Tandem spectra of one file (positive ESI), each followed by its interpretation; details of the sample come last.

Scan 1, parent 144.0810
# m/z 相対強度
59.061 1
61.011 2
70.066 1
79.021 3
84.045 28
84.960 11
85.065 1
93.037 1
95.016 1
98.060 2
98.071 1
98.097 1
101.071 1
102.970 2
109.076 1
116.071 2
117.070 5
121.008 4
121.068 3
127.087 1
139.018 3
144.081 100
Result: Ion formula probably C10H10N+. May be an in-source fragment. Retention time: 3.0 min.

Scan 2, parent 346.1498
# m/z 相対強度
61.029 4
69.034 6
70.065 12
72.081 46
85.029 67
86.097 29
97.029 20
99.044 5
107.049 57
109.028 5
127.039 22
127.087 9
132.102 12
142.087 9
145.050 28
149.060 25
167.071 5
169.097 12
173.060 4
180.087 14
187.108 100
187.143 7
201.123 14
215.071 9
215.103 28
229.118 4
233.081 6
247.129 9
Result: Ion formula C15H24NO8+; adduct and structure open. Likely class: Organooxygen compounds. Retention time: 4.0 min.
Fragment ions: 233.081 C13H13O4+; 215.071 C13H11O3+; 180.087 C6H14NO5+; 173.060 C11H9O2+; 167.071 C9H11O3+; 149.060 C9H9O2+; 145.050 C6H9O4+; 127.039 C6H7O3+; 109.028 C6H5O2+; 107.049 C7H7O+; 99.044 C5H7O2+; 97.029 C5H5O2+; 85.029 C4H5O2+; 69.034 C4H5O+

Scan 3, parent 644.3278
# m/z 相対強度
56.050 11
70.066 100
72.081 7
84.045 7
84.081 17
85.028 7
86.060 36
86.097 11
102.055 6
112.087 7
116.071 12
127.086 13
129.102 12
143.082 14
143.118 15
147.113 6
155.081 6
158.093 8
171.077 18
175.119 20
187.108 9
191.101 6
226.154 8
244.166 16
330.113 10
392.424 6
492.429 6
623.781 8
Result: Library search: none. Formula: undetermined. Fragments with one fitting formula: 171.077 C7H11N2O3+, 147.113 C6H15N2O2+, 143.118 C7H15N2O+, 143.082 C6H11N2O2+, 129.102 C6H13N2O+, 127.086 C6H11N2O+, 116.071 C5H10NO2+, 112.087 C5H10N3+, 102.055 C4H8NO2+, 86.097 C5H12N+, 86.060 C4H8NO+, 85.028 C4H5O2+, 84.081 C5H10N+, 84.045 C4H6NO+, 72.081 C4H10N+, 70.066 C4H8N+, 56.050 C3H6N+. Retention time: 1.5 min.

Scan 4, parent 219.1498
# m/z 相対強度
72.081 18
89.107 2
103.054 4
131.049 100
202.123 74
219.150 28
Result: [M+H]+ of C13H18N2O; best candidate, uncertain: Cinnamoyl putrescin, NCCCCNC(=O)C=Cc1ccccc1. Likely class: Cinnamic acids and derivatives. Retention time: 4.6 min.
Fragment ions: 219.150 C13H19N2O+ (precursor); 202.123 C13H16NO+ (loss of NH3); 131.049 C9H7O+ (loss of C4H12N2); 72.081 C4H10N+
Structure candidates for C13H18N2O [M+H]+, most likely first: Cinnamoyl putrescin, NCCCCNC(=O)C=Cc1ccccc1 67%; not listed 33%

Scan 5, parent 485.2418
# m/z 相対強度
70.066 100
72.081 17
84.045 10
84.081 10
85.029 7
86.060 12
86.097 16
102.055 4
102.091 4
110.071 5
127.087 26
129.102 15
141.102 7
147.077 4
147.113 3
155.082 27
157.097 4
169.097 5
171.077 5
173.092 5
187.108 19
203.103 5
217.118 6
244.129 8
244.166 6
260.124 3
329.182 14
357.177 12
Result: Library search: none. Formula: undetermined. Fragments with one fitting formula: 171.077 C7H11N2O3+, 169.097 C8H13N2O2+, 155.082 C7H11N2O2+, 141.102 C7H13N2O+, 129.102 C6H13N2O+, 127.087 C6H11N2O+, 86.097 C5H12N+, 86.060 C4H8NO+, 85.029 C4H5O2+, 84.081 C5H10N+, 84.045 C4H6NO+, 72.081 C4H10N+, 70.066 C4H8N+. Retention time: 1.1 min.

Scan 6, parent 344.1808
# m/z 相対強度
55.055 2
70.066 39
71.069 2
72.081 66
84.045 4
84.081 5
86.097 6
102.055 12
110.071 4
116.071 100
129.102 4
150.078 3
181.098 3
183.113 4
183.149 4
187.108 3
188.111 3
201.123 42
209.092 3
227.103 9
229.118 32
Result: Likely formula C15H25N3O6 ([M+H]+, ion C15H26N3O6+). Likely class: Carboxylic acids and derivatives. Retention time: 1.5 min.
Fragment ions: 229.118 C10H17N2O4+; 227.103 C10H15N2O4+; 201.123 C9H17N2O3+; 183.113 C9H15N2O2+; 116.071 C5H10NO2+; 102.055 C4H8NO2+; 86.097 C5H12N+; 84.081 C5H10N+; 84.045 C4H6NO+; 72.081 C4H10N+; 70.066 C4H8N+

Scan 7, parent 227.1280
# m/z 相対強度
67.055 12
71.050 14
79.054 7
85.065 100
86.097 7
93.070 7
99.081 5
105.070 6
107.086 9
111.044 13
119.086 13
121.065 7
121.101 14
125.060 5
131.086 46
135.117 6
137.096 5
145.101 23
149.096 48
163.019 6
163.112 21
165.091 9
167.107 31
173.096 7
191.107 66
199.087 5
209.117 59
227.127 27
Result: [M+H]+ of C12H18O4, probably 12-hydroxyjasmonic acid, O=C(O)CC1CCC(=O)C1CC=CCCO. Likely class: Fatty Acyls. Retention time: 5.5 min.
Fragment ions: 227.127 C12H19O4+ (precursor); 209.117 C12H17O3+ (loss of H2O); 191.107 C12H15O2+ (loss of 2 H2O); 173.096 C12H13O+ (loss of 3 H2O); 167.107 C10H15O2+ (*C1CCC(=O)C1CC=CCCO); 165.091 C10H13O2+ (loss of C2H6O2); 163.112 C11H15O+ (loss of CH2O2 + H2O); 149.096 C10H13O+ (loss of C2H6O3); 145.101 C11H13+ (loss of CH6O4); 137.096 C9H13O+ (loss of C3H6O3); 135.117 C10H15+ (loss of C2H4O4); 131.086 C10H11+ (loss of C2H8O4); 125.060 C7H9O2+; 121.101 C9H13+; 121.065 C8H9O+; 119.086 C9H11+; 111.044 C6H7O2+; 107.086 C8H11+; 105.070 C8H9+; 99.081 C6H11O+; 93.070 C7H9+; 85.065 C5H9O+ (*CC=CCCO); 79.054 C6H7+; 71.050 C4H7O+ (*C=CCCO); 67.055 C5H7+
Structure candidates for C12H18O4 [M+H]+, most likely first: 12-hydroxyjasmonic acid, O=C(O)CC1CCC(=O)C1CC=CCCO 87%; 5-[2-(5-acetyloxolan-2-yl)ethyl]oxolan-2-one, CC(=O)C1CCC(CCC2CCC(=O)O2)O1 3%; not listed 10%

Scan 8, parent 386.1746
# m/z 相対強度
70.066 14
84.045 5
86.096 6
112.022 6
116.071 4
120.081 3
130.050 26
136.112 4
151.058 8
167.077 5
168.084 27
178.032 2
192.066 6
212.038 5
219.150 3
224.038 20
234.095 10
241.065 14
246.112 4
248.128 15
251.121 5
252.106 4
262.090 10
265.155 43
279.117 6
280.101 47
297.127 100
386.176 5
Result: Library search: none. Candidate ion formulas, none certain: C17H28N3O5S+ 0.52. Top candidate: [M+H]+ of C17H27N3O5S. Under C17H28N3O5S+: peaks explained: 297.127 C14H21N2O3S+, 280.101 C14H18NO3S+, 279.117 C14H19N2O2S+, 265.155 C14H21N2O3+, 262.090 C14H16NO2S+, 252.106 C13H18NO2S+, 251.121 C13H19N2OS+, 248.128 C14H18NO3+, 241.065 C10H13N2O3S+, 234.095 C13H16NOS+, 224.038 C10H10NO3S+, 212.038 C9H10NO3S+, 192.066 C10H10NO3+, 168.084 C9H14NS+, 151.058 C9H11S+, 130.050 C5H8NO3+, 116.071 C5H10NO2+, 112.022 C5H6NS+, 86.096 C5H12N+, 84.045 C4H6NO+, 70.066 C4H8N+. Retention time: 5.7 min.

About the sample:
Species: Bacteroides thetaiotaomicron
Acquired on: Q Exactive
Sample metadata: strain: VPI-5482; time: 72 h; extract: C18 SPE, methanol-water (1:1); method: C18 reverse phase, positive mode, Q Exactive; medium: PSB; treatment: Tomato extract
Study: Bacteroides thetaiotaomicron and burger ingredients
